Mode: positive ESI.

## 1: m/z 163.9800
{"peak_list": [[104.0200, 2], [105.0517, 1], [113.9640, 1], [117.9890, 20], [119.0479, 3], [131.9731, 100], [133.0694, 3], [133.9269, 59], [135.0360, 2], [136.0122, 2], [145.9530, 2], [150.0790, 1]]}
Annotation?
Likely inorganic or metal-containing ion. A better scan would help confirm this. (p = 0.78). Elutes at 0.1 min.

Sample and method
Source: Homo sapiens
Acquired on: LTQ Orbitrap Velos (Thermo Scientific)
Material: maternal plasma
Data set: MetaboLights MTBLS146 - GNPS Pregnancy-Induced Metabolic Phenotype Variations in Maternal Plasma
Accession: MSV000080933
